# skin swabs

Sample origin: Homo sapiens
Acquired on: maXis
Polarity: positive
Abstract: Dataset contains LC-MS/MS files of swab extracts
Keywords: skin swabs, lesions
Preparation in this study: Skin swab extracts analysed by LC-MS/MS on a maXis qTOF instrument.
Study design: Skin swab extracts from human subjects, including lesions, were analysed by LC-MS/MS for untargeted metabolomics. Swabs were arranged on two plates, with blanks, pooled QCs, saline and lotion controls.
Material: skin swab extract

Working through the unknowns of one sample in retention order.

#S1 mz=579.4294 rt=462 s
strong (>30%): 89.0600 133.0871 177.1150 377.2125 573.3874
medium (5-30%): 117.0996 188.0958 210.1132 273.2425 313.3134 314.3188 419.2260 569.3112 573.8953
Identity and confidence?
By mass alone: 89.0600 C4H9O2+.

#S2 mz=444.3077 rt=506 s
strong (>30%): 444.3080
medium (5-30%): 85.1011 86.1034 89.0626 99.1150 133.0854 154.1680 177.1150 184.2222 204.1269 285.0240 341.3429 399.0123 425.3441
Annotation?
By mass alone: 99.1150 C7H15+, 85.1011 C6H13+.

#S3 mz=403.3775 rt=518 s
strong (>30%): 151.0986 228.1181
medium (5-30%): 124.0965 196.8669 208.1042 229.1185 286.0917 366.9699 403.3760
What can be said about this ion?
Tentative composition C24H51O4+. A better scan would help confirm this. Some main peaks are unassigned, so the spectrum may be mixed.

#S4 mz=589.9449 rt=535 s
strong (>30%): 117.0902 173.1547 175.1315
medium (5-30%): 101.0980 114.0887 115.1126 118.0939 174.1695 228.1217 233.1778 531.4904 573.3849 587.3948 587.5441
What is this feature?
By mass alone: 174.1695 C7H20N5+.

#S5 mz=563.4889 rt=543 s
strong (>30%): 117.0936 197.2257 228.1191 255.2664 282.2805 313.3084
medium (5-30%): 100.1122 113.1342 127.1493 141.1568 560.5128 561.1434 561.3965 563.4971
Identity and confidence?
By mass alone: 127.1493 C9H19+, 113.1342 C8H17+, 100.1122 C6H14N+.

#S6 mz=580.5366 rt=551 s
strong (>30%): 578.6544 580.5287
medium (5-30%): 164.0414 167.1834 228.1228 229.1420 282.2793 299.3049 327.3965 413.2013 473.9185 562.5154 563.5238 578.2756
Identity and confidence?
Tentative composition C36H70NO4+. A better scan would help confirm this.

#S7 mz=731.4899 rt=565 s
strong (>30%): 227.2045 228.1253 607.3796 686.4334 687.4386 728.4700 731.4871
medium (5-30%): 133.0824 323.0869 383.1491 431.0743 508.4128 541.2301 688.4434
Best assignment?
Mass differences fit C2H7N to 686.4334.

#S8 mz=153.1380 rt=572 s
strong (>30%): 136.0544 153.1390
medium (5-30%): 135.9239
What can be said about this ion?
Tentative composition C9H17N2+. A better scan would help confirm this.

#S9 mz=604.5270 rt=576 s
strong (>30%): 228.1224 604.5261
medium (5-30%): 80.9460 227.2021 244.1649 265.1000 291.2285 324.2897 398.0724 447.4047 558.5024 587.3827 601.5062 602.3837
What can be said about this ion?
Composition C36H71NNaO4+; not identified further. Another ion of the same compound would help confirm this.

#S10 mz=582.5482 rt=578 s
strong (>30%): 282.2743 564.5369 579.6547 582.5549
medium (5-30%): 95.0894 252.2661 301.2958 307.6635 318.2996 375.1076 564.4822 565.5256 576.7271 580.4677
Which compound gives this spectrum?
Mass differences fit NH3 to 565.5256, H2O to 564.5369.
